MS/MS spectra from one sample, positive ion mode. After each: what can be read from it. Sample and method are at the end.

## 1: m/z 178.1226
50.9288 | 1 / 56.0712 | 1 / 56.9148 | 1 / 58.0656 | 19 = C3H8N+ (C8H8O lost) /
59.0734 | 2 / 73.0285 | 2 / 84.9597 | 1 / 88.0215 | 8 /
91.0542 | 18 = C7H7+ (C4H9NO lost) / 119.0491 | 50 = C8H7O+ (C3H9N lost) / 121.0639 | 2 / 128.9507 | 3 /
131.9739 | 3 / 146.9613 | 3 / 149.9848 | 2 / 155.9745 | 3 /
178.1225 | 100 = C11H16NO+ precursor
Assignment: Likely formula C11H16NO ([M]+, ion C11H16NO+). This scan alone may not settle the call. Confidence 0.82. Eluted at 196 s.
Candidates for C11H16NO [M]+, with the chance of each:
(2-formylphenyl)methyl-trimethylazanium, C[N+](C)(C)Cc1ccccc1C=O: 0.31
trimethyl(phenacyl)azanium, C[N+](C)(C)CC(=O)c1ccccc1: 0.12
(3-formylphenyl)methyl-trimethylazanium, C[N+](C)(C)Cc1cccc(C=O)c1: 0.11
(4-formylphenyl)methyl-trimethylazanium, C[N+](C)(C)Cc1ccc(C=O)cc1: 0.09
something else: 0.37

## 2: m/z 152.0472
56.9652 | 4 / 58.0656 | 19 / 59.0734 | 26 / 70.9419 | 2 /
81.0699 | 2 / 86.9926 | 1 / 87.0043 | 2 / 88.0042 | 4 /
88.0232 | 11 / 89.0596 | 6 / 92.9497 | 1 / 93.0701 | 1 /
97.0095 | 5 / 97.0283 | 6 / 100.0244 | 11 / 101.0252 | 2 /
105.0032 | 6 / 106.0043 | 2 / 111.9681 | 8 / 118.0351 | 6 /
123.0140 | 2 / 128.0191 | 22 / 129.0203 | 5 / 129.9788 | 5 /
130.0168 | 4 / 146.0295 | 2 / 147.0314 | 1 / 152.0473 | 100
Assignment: Ion formula probably C6H11KNO+. This ion alone may not settle the call. Eluted at 199 s.

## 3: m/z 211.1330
82.9451 | 14 / 83.0217 | 27 / 84.9598 | 13 / 88.0757 | 45 /
88.9528 | 5 / 89.0598 | 5 / 93.0702 | 4 = C7H9+ (C5H10O3 lost) / 102.9700 | 6 /
107.0853 | 4 / 109.0648 | 100 = C7H9O+ (C5H10O2 lost) / 129.0479 | 5 / 135.0802 | 44 = C9H11O+ (C3H8O2 lost) /
135.1174 | 5 = C10H15+ (C2H4O3 lost) / 149.0963 | 22 = C10H13O+ (C2H6O2 lost) / 149.9411 | 7 / 151.0755 | 4 = C9H11O2+ (C3H8O lost) /
153.0913 | 18 = C9H13O2+ (C3H6O lost) / 169.0858 | 13 = C9H13O3+ (C3H6 lost) / 195.1016 | 34 = C11H15O3+ (CH4 lost)
Assignment: Likely formula C12H18O3 ([M+H]+, ion C12H19O3+). Confidence 0.83. Eluted at 199 s.

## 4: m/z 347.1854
53.0842 | 2 / 58.0651 | 2 / 70.9435 | 2 / 80.9480 | 9 /
90.9765 | 3 / 109.9614 | 2 / 121.0647 | 37 = C8H9O+ / 147.0796 | 3 = C10H11O+ /
149.0186 | 3 / 265.1580 | 14 = C19H21O+ (CH6O4 lost) / 283.1706 | 5 / 311.1646 | 6 = C20H23O3+ (2 H2O lost) /
347.1850 | 100 = C20H27O5+ precursor
Assignment: Likely formula C20H26O5 ([M+H]+, ion C20H27O5+). Confidence 0.82. Eluted at 200 s.
Candidates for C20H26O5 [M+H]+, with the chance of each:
CC12CCC(=O)C=C1CCC1C2C(=O)CC2(C)C1CCC2(O)C(=O)O: 0.50
CC12CCC(=O)C=C1CCC1C2C(O)CC23OC2(C(=O)CO)CCC13: 0.07
something else: 0.43

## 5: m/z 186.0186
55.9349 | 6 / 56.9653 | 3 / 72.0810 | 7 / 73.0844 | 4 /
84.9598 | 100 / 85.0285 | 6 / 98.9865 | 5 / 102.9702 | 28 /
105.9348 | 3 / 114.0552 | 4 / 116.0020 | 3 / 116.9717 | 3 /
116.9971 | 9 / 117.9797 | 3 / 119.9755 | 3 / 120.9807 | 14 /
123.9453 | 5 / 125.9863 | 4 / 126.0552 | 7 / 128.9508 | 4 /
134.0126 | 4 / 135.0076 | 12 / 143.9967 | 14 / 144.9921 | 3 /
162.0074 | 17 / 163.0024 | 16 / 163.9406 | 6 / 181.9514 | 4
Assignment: Reads as calcium adduct ion (CaC4H8N3O3+). Confidence 0.61. Eluted at 200 s.

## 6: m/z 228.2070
55.9347 | 3 / 57.0705 | 3 / 72.0810 | 100 = C4H10N+ (C8H16N2O lost) / 85.0646 | 4 = C5H9O+ (C7H17N3 lost) /
91.0542 | 4 / 97.0648 | 4 / 109.1013 | 4 / 121.0647 | 4 = C8H9O+ (C4H17N3 lost) /
128.9510 | 6 / 131.0856 | 4 / 133.1013 | 17 / 146.9614 | 7 /
147.1167 | 4 / 151.1122 | 12 / 153.9558 | 4 / 156.1383 | 55 = C9H18NO+ (C3H8N2 lost) /
163.1124 | 4 / 163.9403 | 20 / 167.0698 | 26 / 168.0741 | 6 /
169.1221 | 4 / 175.1122 | 4 / 181.9503 | 19 / 183.1490 | 48 = C10H19N2O+ (C2H7N lost) /
184.1523 | 4 / 186.9567 | 5 / 193.1227 | 6 / 211.1323 | 4
Assignment: Ion formula probably C12H26N3O+. This scan alone may not settle the call. Confidence 0.90. Eluted at 202 s.

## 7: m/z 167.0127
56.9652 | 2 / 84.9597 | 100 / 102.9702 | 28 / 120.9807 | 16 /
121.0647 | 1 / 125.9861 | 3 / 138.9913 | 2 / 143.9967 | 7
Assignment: Reads as inorganic or metal-containing ion. Confidence 0.80. Eluted at 203 s.

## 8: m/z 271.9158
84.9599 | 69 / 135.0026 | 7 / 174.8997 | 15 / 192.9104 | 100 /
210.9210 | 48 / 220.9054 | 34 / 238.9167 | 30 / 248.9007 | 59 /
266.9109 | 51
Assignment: Reads as inorganic or metal-containing ion. Confidence 0.80. Eluted at 204 s.

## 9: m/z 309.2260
57.0341 | 5 = C3H5O+ / 58.0655 | 5 / 59.0496 | 100 = C3H7O+ / 105.0697 | 8 = C8H9+ /
117.0911 | 21 = C6H13O2+ (C9H20O4 lost) / 143.8512 | 3 / 157.8557 | 3 / 174.1492 | 16 /
176.1221 | 4 / 177.0907 | 7 / 229.7386 | 4 / 286.9305 | 13
Assignment: Likely PPG (5), CC(O)COC(C)COC(C)COC(C)COC(C)CO (C15H32O6, [M+H]+). This scan alone may not settle the call. Confidence 0.71. Eluted at 205 s.
Candidates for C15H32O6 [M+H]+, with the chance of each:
PPG (5), CC(O)COC(C)COC(C)COC(C)COC(C)CO: 0.71
CC(O)COC(C)COCC(C)OCC(C)OCC(C)O: 0.11
something else: 0.18

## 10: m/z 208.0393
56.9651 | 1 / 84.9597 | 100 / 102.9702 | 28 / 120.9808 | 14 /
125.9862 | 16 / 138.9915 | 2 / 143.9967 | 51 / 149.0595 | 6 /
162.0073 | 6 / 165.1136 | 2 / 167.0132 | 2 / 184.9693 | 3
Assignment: Reads as calcium adduct ion (CaC7H10N3O2+). Confidence 0.80. Eluted at 205 s.

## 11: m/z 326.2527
57.0339 | 5 = C3H5O+ / 59.0496 | 100 = C3H7O+ / 117.0910 | 27 = C6H13O2+ / 175.1330 | 7 = C9H19O3+ (C6H17NO3 lost) /
210.0866 | 3 / 220.0146 | 3 / 226.9155 | 7 / 298.9365 | 6
Assignment: Tentatively PPG (5), CC(O)COC(C)COC(C)COC(C)COC(C)CO (C15H32O6, [M+NH4]+). Class: Organooxygen compounds. Confidence 0.70. Eluted at 206 s.
Candidates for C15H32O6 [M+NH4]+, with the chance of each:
PPG (5), CC(O)COC(C)COC(C)COC(C)COC(C)CO: 0.70
OCCCOCCCOCCCOCCCOCCCO: 0.09
CC(O)COCC(C)OC(C)COCC(C)OC(C)CO: 0.03
something else: 0.18

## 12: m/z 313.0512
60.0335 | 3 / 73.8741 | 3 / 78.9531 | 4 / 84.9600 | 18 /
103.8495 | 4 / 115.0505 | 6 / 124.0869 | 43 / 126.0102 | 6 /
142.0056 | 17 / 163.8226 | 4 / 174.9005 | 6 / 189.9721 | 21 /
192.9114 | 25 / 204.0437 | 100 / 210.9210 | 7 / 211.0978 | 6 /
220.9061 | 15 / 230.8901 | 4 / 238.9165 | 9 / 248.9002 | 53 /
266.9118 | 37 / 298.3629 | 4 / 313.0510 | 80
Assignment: Ion formula probably C12H14ClN4O2S+. Eluted at 207 s.

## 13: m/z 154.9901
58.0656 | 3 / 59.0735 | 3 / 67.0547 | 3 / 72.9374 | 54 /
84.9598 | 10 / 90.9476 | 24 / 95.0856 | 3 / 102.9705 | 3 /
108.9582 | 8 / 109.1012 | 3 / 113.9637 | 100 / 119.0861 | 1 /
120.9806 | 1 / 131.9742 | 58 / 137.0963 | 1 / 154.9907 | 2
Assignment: Reads as inorganic or metal-containing ion. Confidence 0.80. Eluted at 208 s.

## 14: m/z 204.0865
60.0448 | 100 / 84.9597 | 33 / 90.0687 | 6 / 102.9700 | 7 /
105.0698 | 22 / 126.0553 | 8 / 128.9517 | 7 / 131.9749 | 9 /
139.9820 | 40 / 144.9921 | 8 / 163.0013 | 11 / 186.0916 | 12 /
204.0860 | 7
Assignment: Ion formula probably C8H14NO5+. This spectrum alone may not be enough to confirm it. Eluted at 209 s.

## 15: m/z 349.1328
64.9778 | 3 / 105.0696 | 5 = C8H9+ / 106.0651 | 71 = C7H8N+ / 108.0444 | 14 = C6H6NO+ /
113.0592 | 4 = C6H9O2+ / 120.0807 | 7 = C8H10N+ / 120.1072 | 4 / 124.0392 | 5 = C6H6NO2+ /
124.0865 | 57 = C6H10N3+ / 133.0654 | 6 = C9H9O+ / 162.0912 | 42 = C10H12NO+ (C6H9N3O2S lost) / 163.0980 | 6 = C8H11N4+ (C8H10O3S lost) /
164.1073 | 37 = C10H14NO+ (C6H7N3O2S lost) / 178.0859 | 76 = C10H12NO2+ (C6H9N3OS lost) / 179.0889 | 6 / 204.0437 | 76 /
226.0531 | 34 = C10H12NO3S+ (C6H9N3 lost) / 227.1286 | 5 = C13H15N4+ (C3H6O3S lost) / 274.9068 | 6 / 349.1321 | 100 = C16H21N4O3S+ precursor
Assignment: Tentatively Cc1cc(C)nc(NS(=O)(=O)c2ccc(NC(=O)C(C)C)cc2)n1 or a related isomer (C16H20N4O3S, [M+H]+). Class: Benzene and substituted derivatives. Confidence 0.51. Eluted at 209 s.

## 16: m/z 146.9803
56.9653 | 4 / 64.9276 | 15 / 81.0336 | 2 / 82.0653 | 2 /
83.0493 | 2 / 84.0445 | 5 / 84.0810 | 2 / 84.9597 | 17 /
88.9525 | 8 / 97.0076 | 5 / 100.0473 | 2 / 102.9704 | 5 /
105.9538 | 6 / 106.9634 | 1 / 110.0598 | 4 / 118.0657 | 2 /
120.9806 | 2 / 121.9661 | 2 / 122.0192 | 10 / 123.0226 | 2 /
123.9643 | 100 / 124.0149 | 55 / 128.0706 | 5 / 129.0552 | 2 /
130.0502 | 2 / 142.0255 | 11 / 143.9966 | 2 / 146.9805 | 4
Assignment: Reads as inorganic or metal-containing ion. This scan alone may not settle the call. Confidence 0.78. Eluted at 209 s.

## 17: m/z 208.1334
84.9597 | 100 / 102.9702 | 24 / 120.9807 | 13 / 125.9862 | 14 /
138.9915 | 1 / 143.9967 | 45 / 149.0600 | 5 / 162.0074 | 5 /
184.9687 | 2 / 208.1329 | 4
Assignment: Ion formula probably C12H18NO2+. Some main peaks are unassigned, so the spectrum may be mixed. Eluted at 210 s.

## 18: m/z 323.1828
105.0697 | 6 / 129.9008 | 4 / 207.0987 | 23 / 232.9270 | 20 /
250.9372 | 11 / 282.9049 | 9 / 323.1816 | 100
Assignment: Ion formula probably C16H28NaO5+. Eluted at 211 s.

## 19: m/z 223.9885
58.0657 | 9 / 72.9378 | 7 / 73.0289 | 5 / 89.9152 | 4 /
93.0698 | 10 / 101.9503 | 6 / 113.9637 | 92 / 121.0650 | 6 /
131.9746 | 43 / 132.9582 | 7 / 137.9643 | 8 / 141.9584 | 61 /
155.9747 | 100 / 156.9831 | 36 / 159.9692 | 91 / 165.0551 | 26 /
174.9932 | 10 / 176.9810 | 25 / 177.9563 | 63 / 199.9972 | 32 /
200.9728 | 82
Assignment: Reads as inorganic or metal-containing ion. Confidence 0.80. Eluted at 213 s.
